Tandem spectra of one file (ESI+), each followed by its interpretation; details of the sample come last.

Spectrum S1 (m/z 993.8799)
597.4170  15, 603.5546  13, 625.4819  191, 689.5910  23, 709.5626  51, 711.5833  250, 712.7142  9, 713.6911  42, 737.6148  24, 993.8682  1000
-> The ion is C63H118NaO6+. This scan alone may not settle the call. Elutes at 30.9 min.

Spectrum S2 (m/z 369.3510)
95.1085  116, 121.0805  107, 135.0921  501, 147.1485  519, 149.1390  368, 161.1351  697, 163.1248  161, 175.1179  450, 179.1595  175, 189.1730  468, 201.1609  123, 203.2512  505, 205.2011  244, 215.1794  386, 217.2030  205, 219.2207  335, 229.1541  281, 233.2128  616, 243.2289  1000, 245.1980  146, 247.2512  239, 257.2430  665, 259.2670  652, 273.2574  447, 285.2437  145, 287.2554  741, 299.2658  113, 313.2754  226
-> The ion is C27H45+. This scan alone may not settle the call. Some main peaks are unassigned, so the spectrum may be mixed. Elutes at 31.0 min.

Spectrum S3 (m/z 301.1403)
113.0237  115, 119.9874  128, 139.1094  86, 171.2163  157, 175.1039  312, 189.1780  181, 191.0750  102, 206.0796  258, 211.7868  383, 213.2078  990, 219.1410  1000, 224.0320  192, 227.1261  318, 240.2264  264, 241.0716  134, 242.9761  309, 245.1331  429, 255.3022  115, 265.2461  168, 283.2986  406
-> Tentative composition C16H22NaO4+. This scan alone may not settle the call. Some main peaks are unassigned, so the spectrum may be mixed. Elutes at 30.9 min.

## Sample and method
Sample origin: Homo sapiens
Instrument: LTQ Velos ETD
Method: LC-MS/MS lipidomics, positive mode
Clinical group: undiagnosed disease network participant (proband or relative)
Material: blood plasma
Project: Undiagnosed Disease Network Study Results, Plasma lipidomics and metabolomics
